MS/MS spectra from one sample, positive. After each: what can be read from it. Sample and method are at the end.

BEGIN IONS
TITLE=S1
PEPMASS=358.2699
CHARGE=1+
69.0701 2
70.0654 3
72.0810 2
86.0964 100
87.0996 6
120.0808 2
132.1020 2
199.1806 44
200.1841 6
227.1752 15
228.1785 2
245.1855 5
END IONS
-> Ion C18H36N3O4+, likely [M+H]+ of C18H35N3O4; structure open. Estimated probability 0.99. RT = 155 s.
Peak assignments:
  m/z 86.0964 C5H12N+
  m/z 199.1806 C11H23N2O+ (C7H13NO3 lost)
  m/z 227.1752 C12H23N2O2+ (C6H13NO2 lost)
  m/z 245.1855 C12H25N2O3+ (C6H11NO lost)
Ranked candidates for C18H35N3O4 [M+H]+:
  0.15 Leu-leu-leu, CC(C)CC(N)C(=O)NC(CC(C)C)C(=O)NC(CC(C)C)C(=O)O
  0.04 Ile-Ile-Ile, CCC(C)C(N)C(=O)NC(C(=O)NC(C(=O)O)C(C)CC)C(C)CC
  0.81 not listed

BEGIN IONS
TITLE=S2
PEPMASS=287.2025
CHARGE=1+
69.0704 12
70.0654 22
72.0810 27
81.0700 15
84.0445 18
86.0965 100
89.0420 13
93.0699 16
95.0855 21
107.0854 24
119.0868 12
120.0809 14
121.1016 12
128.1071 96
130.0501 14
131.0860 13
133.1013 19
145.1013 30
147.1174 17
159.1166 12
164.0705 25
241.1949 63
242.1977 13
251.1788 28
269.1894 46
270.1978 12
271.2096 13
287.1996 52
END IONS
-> Small ions: 159.1166 C12H15+, 147.1174 C11H15+, 145.1013 C11H13+, 133.1013 C10H13+, 131.0860 C10H11+, 121.1016 C9H13+, 107.0854 C8H11+, 95.0855 C7H11+, 93.0699 C7H9+, 86.0965 C5H12N+, 84.0445 C4H6NO+, 81.0700 C6H9+, 72.0810 C4H10N+, 70.0654 C4H8N+, 69.0704 C5H9+. Often a marker: 86.0965 (leucine or isoleucine immonium), 84.0445 (glutamate or glutamine fragment), 70.0654 (proline immonium); isomers are possible. RT = 160 s

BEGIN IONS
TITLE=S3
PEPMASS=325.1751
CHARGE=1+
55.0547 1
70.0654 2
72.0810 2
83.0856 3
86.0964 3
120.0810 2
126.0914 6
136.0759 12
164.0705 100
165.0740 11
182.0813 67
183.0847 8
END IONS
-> Tentative composition C16H25N2O5+. The call may need more than this one scan. Estimated probability 0.72. RT = 160 s.
Peak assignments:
  m/z 126.0914 C7H12NO+ (C9H13NO4 lost)
  m/z 136.0759 C8H10NO+ (C8H15NO4 lost)
  m/z 164.0705 C9H10NO2+ (C7H15NO3 lost)
  m/z 182.0813 C9H12NO3+ (C7H13NO2 lost)

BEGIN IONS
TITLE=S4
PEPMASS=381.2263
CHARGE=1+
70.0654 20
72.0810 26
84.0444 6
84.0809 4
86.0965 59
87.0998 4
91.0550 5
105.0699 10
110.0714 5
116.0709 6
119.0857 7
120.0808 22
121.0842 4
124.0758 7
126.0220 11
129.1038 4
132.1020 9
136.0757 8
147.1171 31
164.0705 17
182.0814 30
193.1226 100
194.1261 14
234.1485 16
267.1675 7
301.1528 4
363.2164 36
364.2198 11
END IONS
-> Mass differences fit H2O to 363.2164. Small ions: 147.1171 C11H15+, 120.0808 C8H10N+, 119.0857 C9H11+, 116.0709 C5H10NO2+, 105.0699 C8H9+, 91.0550 C7H7+, 86.0965 C5H12N+, 84.0444 C4H6NO+, 72.0810 C4H10N+, 70.0654 C4H8N+. Often a marker: 120.0808 (phenylalanine immonium), 86.0965 (leucine or isoleucine immonium), 70.0654 (proline immonium); isomers are possible. RT = 161 s

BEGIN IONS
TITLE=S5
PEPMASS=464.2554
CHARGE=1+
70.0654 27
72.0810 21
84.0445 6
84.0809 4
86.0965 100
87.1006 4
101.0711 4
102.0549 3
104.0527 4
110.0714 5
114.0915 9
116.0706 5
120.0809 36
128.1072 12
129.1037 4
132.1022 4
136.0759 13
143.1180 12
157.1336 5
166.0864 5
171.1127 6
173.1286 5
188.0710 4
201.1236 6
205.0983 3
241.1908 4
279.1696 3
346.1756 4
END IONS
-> Small ions: 120.0809 C8H10N+, 86.0965 C5H12N+, 84.0445 C4H6NO+, 72.0810 C4H10N+, 70.0654 C4H8N+. Often a marker: 120.0809 (phenylalanine immonium), 86.0965 (leucine or isoleucine immonium), 70.0654 (proline immonium); isomers are possible. RT = 153 s

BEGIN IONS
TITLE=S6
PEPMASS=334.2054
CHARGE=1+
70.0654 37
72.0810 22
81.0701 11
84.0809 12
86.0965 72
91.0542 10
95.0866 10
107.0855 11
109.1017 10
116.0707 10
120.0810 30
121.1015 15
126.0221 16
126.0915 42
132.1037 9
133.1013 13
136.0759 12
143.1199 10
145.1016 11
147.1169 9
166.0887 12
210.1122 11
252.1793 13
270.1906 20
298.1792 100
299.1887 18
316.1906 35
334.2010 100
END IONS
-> Mass differences fit CH2O2 + H2O to 270.1906. Small ions: 147.1169 C11H15+, 145.1016 C11H13+, 133.1013 C10H13+, 121.1015 C9H13+, 120.0810 C8H10N+, 116.0707 C5H10NO2+, 109.1017 C8H13+, 107.0855 C8H11+, 95.0866 C7H11+, 91.0542 C7H7+, 86.0965 C5H12N+, 84.0809 C5H10N+, 81.0701 C6H9+, 72.0810 C4H10N+, 70.0654 C4H8N+. Often a marker: 120.0810 (phenylalanine immonium), 86.0965 (leucine or isoleucine immonium), 70.0654 (proline immonium); isomers are possible. RT = 161 s

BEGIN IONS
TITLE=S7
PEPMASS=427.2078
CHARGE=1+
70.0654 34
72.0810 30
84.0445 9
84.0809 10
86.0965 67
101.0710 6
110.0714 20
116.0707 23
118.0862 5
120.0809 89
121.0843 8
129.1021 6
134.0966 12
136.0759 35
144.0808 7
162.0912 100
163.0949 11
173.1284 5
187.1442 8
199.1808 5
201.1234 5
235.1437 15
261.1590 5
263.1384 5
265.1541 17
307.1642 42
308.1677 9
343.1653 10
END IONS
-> Tentative composition C20H31N2O8+. Estimated probability 0.51. RT = 154 s.
Peak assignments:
  m/z 70.0654 C4H8N+
  m/z 72.0810 C4H10N+
  m/z 84.0445 C4H6NO+
  m/z 84.0809 C5H10N+
  m/z 86.0965 C5H12N+
  m/z 101.0710 C4H9N2O+
  m/z 116.0707 C5H10NO2+
  m/z 118.0862 C5H12NO2+
  m/z 120.0809 C8H10N+
  m/z 129.1021 C6H13N2O+
  m/z 134.0966 C9H12N+
  m/z 136.0759 C8H10NO+
  m/z 144.0808 C10H10N+
  m/z 162.0912 C10H12NO+
  m/z 173.1284 C8H17N2O2+
  m/z 187.1442 C9H19N2O2+
  m/z 199.1808 C11H23N2O+
  m/z 201.1234 C9H17N2O3+
  m/z 235.1437 C13H19N2O2+ (C7H12O6 lost)
  m/z 261.1590 C15H21N2O2+ (C5H10O6 lost)
  m/z 263.1384 C14H19N2O3+ (C6H12O5 lost)
  m/z 265.1541 C14H21N2O3+ (C6H10O5 lost)
  m/z 307.1642 C16H23N2O4+ (C4H8O4 lost)
  m/z 343.1653 C19H23N2O4+ (CH8O4 lost)

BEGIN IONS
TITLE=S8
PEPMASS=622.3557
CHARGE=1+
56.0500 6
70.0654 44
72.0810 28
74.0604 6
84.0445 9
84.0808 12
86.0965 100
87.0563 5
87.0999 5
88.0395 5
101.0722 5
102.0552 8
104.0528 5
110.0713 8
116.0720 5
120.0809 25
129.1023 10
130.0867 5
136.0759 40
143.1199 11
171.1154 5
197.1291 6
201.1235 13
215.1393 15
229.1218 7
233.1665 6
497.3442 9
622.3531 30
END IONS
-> Small ions: 120.0809 C8H10N+, 102.0552 C4H8NO2+, 101.0722 C4H9N2O+, 88.0395 C3H6NO2+, 86.0965 C5H12N+, 84.0808 C5H10N+, 84.0445 C4H6NO+, 74.0604 C3H8NO+, 72.0810 C4H10N+, 70.0654 C4H8N+, 56.0500 C3H6N+. Often a marker: 120.0809 (phenylalanine immonium), 86.0965 (leucine or isoleucine immonium), 70.0654 (proline immonium); isomers are possible. RT = 161 s

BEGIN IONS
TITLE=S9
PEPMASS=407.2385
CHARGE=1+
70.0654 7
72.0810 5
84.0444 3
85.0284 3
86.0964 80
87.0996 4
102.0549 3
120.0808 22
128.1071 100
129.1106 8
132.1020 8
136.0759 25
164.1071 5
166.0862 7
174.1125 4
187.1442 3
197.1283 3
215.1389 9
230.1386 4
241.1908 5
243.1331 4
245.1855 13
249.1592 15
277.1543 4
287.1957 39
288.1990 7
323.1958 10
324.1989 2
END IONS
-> Tentative formulas, best first: C18H35N2O8+ (85% of fragment height). Mass differences fit C6H10O5 to 245.1855. Small ions: 120.0808 C8H10N+, 86.0964 C5H12N+, 70.0654 C4H8N+. Often a marker: 120.0808 (phenylalanine immonium), 86.0964 (leucine or isoleucine immonium); isomers are possible. RT = 154 s

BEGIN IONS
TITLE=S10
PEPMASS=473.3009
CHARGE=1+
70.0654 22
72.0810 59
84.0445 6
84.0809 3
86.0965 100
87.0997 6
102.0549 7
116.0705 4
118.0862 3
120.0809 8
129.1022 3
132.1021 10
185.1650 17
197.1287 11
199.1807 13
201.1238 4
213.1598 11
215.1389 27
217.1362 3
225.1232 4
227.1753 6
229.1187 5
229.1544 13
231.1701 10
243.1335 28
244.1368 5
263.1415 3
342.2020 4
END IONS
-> Ion C22H41N4O7+, likely [M+H]+ of C22H40N4O7; structure open. Estimated probability 0.72. RT = 160 s.
Peak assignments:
  m/z 70.0654 C4H8N+
  m/z 72.0810 C4H10N+
  m/z 84.0445 C4H6NO+
  m/z 86.0965 C5H12N+
  m/z 102.0549 C4H8NO2+
  m/z 116.0705 C5H10NO2+
  m/z 120.0809 C8H10N+
  m/z 132.1021 C6H14NO2+
  m/z 185.1650 C10H21N2O+
  m/z 197.1287 C10H17N2O2+
  m/z 199.1807 C11H23N2O+
  m/z 201.1238 C9H17N2O3+
  m/z 213.1598 C11H21N2O2+
  m/z 215.1389 C10H19N2O3+
  m/z 227.1753 C12H23N2O2+
  m/z 229.1187 C10H17N2O4+
  m/z 229.1544 C11H21N2O3+
  m/z 231.1701 C11H23N2O3+
  m/z 243.1335 C11H19N2O4+
  m/z 342.2020 C16H28N3O5+ (C6H13NO2 lost)

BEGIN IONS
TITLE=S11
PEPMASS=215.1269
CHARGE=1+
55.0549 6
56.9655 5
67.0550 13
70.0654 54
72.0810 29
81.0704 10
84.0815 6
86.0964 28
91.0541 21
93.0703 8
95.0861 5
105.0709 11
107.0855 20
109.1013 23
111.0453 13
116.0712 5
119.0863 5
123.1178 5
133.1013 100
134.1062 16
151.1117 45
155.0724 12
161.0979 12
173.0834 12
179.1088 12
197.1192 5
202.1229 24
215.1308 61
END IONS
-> Mass differences fit CH2O2 + H2O to 151.1117. Small ions: 123.1178 C9H15+, 109.1013 C8H13+, 107.0855 C8H11+, 93.0703 C7H9+, 86.0964 C5H12N+, 84.0815 C5H10N+, 81.0704 C6H9+, 72.0810 C4H10N+, 70.0654 C4H8N+, 67.0550 C5H7+, 55.0549 C4H7+. Often a marker: 86.0964 (leucine or isoleucine immonium), 70.0654 (proline immonium); isomers are possible. RT = 153 s

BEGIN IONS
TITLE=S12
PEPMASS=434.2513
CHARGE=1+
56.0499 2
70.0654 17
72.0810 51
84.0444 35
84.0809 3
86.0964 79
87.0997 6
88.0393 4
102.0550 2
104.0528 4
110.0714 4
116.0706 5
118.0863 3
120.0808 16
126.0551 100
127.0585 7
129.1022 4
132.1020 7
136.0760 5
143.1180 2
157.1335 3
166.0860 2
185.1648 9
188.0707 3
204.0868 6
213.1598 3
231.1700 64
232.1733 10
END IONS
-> Ion C19H36N3O8+, likely [M+H]+ of C19H35N3O8; structure open. Estimated probability 0.88. RT = 157 s.
Peak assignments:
  m/z 70.0654 C4H8N+
  m/z 72.0810 C4H10N+
  m/z 84.0444 C4H6NO+
  m/z 86.0964 C5H12N+
  m/z 88.0393 C3H6NO2+
  m/z 116.0706 C5H10NO2+
  m/z 120.0808 C8H10N+
  m/z 126.0551 C6H8NO2+
  m/z 132.1020 C6H14NO2+
  m/z 136.0760 C8H10NO+
  m/z 185.1648 C10H21N2O+
  m/z 204.0868 C8H14NO5+
  m/z 231.1700 C11H23N2O3+

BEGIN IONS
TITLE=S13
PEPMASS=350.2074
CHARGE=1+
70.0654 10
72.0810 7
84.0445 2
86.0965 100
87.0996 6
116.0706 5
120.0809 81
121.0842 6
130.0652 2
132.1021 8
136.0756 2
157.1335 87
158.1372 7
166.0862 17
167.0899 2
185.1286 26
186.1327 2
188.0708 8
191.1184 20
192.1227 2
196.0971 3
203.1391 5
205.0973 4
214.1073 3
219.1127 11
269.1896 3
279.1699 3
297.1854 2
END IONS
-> Ion C18H28N3O4+, likely [M+H]+ of C18H27N3O4; structure open. Class: Polypeptides. Estimated probability 0.99. RT = 155 s.
Peak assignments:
  m/z 70.0654 C4H8N+
  m/z 72.0810 C4H10N+
  m/z 86.0965 C5H12N+
  m/z 116.0706 C5H10NO2+
  m/z 120.0809 C8H10N+
  m/z 132.1021 C6H14NO2+
  m/z 157.1335 C8H17N2O+ (C10H11NO3 lost)
  m/z 166.0862 C9H12NO2+ (C9H16N2O2 lost)
  m/z 185.1286 C9H17N2O2+ (C9H11NO2 lost)
  m/z 188.0708 C11H10NO2+ (C7H18N2O2 lost)
  m/z 191.1184 C11H15N2O+ (C7H13NO3 lost)
  m/z 203.1391 C9H19N2O3+ (C9H9NO lost)
  m/z 205.0973 C11H13N2O2+ (C7H15NO2 lost)
  m/z 219.1127 C12H15N2O2+ (C6H13NO2 lost)
Ranked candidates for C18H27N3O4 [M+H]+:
  0.08 Ala-Ile-Phe, CCC(C)C(NC(=O)C(C)N)C(=O)NC(Cc1ccccc1)C(=O)O
  0.05 Leu-Ala-Phe, CC(C)CC(N)C(=O)NC(C)C(=O)NC(Cc1ccccc1)C(=O)O
  0.87 not listed

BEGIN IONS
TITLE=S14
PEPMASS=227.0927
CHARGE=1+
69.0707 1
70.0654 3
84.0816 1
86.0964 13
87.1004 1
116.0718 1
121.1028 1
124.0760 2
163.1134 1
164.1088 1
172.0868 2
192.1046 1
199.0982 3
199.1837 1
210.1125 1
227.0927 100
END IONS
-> Mass differences fit CO to 199.0982. Small ions: 116.0718 C5H10NO2+, 86.0964 C5H12N+, 84.0816 C5H10N+, 70.0654 C4H8N+, 69.0707 C5H9+. Often a marker: 86.0964 (leucine or isoleucine immonium), 70.0654 (proline immonium); isomers are possible. RT = 158 s

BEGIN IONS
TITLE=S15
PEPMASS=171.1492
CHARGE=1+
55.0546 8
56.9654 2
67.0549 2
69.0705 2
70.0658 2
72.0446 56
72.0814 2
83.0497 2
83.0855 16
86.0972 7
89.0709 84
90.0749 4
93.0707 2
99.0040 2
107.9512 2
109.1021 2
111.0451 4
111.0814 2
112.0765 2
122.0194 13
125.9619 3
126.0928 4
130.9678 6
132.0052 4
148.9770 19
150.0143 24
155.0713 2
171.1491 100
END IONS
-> [M+H]+ of C9H18N2O; best candidate, uncertain: 3-Cyclohexyl-1,1-dimethylurea, CN(C)C(=O)NC1CCCCC1. Estimated probability 0.62. RT = 161 s.
Peak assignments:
  m/z 55.0546 C4H7+ (C5H12N2O lost)
  m/z 72.0446 C3H6NO+ (C6H13N lost)
  m/z 83.0855 C6H11+ (C3H8N2O lost)
  m/z 86.0972 C5H12N+ (C4H7NO lost)
  m/z 89.0709 C3H9N2O+ (C6H10 lost)
  m/z 171.1491 C9H19N2O+ precursor
Ranked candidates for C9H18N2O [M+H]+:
  0.62 3-Cyclohexyl-1,1-dimethylurea, CN(C)C(=O)NC1CCCCC1
  0.38 not listed

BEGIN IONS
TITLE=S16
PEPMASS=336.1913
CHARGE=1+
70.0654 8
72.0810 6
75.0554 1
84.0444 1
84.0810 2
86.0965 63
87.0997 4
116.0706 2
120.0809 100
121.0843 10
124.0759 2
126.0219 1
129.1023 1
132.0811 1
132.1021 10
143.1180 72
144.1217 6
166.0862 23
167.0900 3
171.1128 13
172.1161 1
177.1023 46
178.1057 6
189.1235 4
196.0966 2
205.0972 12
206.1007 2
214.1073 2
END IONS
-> [M+H]+ of C17H25N3O4; a weak lead is Gly-Leu-Phe, CC(C)CC(NC(=O)CN)C(=O)NC(Cc1ccccc1)C(=O)O or something close to it. Estimated probability 0.52. RT = 154 s.
Peak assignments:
  m/z 70.0654 C4H8N+
  m/z 72.0810 C4H10N+
  m/z 86.0965 C5H12N+
  m/z 120.0809 C8H10N+
  m/z 132.1021 C6H14NO2+
  m/z 143.1180 C7H15N2O+ (C10H11NO3 lost)
  m/z 166.0862 C9H12NO2+ (C8H14N2O2 lost)
  m/z 171.1128 C8H15N2O2+ (C9H11NO2 lost)
  m/z 177.1023 C10H13N2O+ (C7H13NO3 lost)
  m/z 205.0972 C11H13N2O2+ (C6H13NO2 lost)
Ranked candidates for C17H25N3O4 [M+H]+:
  0.29 Gly-Leu-Phe, CC(C)CC(NC(=O)CN)C(=O)NC(Cc1ccccc1)C(=O)O
  0.05 Gly-Phe-Leu, CC(C)CC(NC(=O)C(Cc1ccccc1)NC(=O)CN)C(=O)O
  0.05 Gly-Phe-Ile, CCC(C)C(NC(=O)C(Cc1ccccc1)NC(=O)CN)C(=O)O
  0.05 Gly-Ile-Phe, CCC(C)C(NC(=O)CN)C(=O)NC(Cc1ccccc1)C(=O)O
  0.56 not listed

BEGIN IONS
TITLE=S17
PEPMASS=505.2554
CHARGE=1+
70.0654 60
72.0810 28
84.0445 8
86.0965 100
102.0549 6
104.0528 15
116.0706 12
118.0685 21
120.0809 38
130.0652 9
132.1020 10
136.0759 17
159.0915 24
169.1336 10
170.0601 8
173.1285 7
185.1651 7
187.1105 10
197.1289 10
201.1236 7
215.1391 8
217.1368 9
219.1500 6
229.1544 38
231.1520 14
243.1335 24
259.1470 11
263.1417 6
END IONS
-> Small ions: 159.0915 C10H11N2+, 130.0652 C9H8N+, 120.0809 C8H10N+, 116.0706 C5H10NO2+, 102.0549 C4H8NO2+, 86.0965 C5H12N+, 84.0445 C4H6NO+, 72.0810 C4H10N+, 70.0654 C4H8N+. Often a marker: 159.0915 (tryptophan immonium), 120.0809 (phenylalanine immonium), 86.0965 (leucine or isoleucine immonium); isomers are possible. RT = 159 s

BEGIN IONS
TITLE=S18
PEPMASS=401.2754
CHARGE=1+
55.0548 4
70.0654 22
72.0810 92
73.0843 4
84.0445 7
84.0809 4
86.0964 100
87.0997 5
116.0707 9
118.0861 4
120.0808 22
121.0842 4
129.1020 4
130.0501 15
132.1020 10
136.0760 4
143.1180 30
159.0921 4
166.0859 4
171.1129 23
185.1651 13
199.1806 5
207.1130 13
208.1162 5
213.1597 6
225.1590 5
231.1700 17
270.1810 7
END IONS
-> [M+H]+ of C19H36N4O5; a weak lead is CCC(C)C(NC(=O)C(NC(=O)C(C)NC(=O)C(N)C(C)C)C(C)C)C(=O)O or something close to it. Estimated probability 0.51. RT = 161 s.
Peak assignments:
  m/z 70.0654 C4H8N+
  m/z 72.0810 C4H10N+
  m/z 84.0445 C4H6NO+
  m/z 86.0964 C5H12N+
  m/z 116.0707 C5H10NO2+
  m/z 118.0861 C5H12NO2+
  m/z 120.0808 C8H10N+
  m/z 129.1020 C6H13N2O+
  m/z 130.0501 C5H8NO3+
  m/z 132.1020 C6H14NO2+
  m/z 136.0760 C8H10NO+
  m/z 143.1180 C7H15N2O+
  m/z 166.0859 C9H12NO2+
  m/z 171.1129 C8H15N2O2+
  m/z 185.1651 C10H21N2O+
  m/z 199.1806 C11H23N2O+
  m/z 207.1130 C11H15N2O2+ (C8H22N2O3 lost)
  m/z 213.1597 C11H21N2O2+ (C8H16N2O3 lost)
  m/z 225.1590 C12H21N2O2+ (C7H16N2O3 lost)
  m/z 231.1700 C11H23N2O3+ (C8H14N2O2 lost)
  m/z 270.1810 C13H24N3O3+ (C6H13NO2 lost)

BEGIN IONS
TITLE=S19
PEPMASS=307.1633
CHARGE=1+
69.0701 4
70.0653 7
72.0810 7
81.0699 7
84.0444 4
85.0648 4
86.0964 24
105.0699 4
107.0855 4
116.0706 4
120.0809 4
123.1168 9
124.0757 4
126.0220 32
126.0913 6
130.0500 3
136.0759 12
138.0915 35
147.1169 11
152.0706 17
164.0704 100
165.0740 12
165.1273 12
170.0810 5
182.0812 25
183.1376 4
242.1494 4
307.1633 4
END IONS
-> Tentative composition C14H24N2NaO4+. This ion alone may not settle the call. Estimated probability 0.77. RT = 155 s.
Peak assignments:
  m/z 70.0653 C4H8N+
  m/z 72.0810 C4H10N+
  m/z 81.0699 C6H9+
  m/z 84.0444 C4H6NO+
  m/z 86.0964 C5H12N+
  m/z 105.0699 C8H9+
  m/z 107.0855 C8H11+
  m/z 123.1168 C9H15+ (C5H9N2NaO4 lost)
  m/z 124.0757 C7H10NO+ (C7H14NNaO3 lost)
  m/z 126.0913 C7H12NO+ (C7H12NNaO3 lost)
  m/z 136.0759 C8H10NO+ (C6H14NNaO3 lost)
  m/z 138.0915 C8H12NO+ (C6H12NNaO3 lost)
  m/z 147.1169 C11H15+ (C3H9N2NaO4 lost)
  m/z 152.0706 C8H10NO2+ (C6H14NNaO2 lost)
  m/z 164.0704 C9H10NO2+ (C5H14NNaO2 lost)
  m/z 165.1273 C11H17O+ (C3H7N2NaO3 lost)
  m/z 170.0810 C8H12NO3+ (C6H12NNaO lost)
  m/z 182.0812 C9H12NO3+ (C5H12NNaO lost)
  m/z 183.1376 C11H19O2+ (C3H5N2NaO2 lost)
  m/z 307.1633 C14H24N2NaO4+ precursor

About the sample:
Sample origin: Mus musculus
Instrument: Q-Exactive
Preparation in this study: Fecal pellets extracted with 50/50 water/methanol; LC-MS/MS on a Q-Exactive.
Material: feces
Cage: 1
Medium: high-fat diet
Latitude and longitude as deposited: 32.84 N, 117.26 W
Setting: In chamber
Treatment: intermittent hypoxia (IHH)
Time: collection 2
Genotype: LDLR knockout
Extract: 50/50 water/methanol
Dose: 8 weeks
Title: Mouse Fecal Metabolites
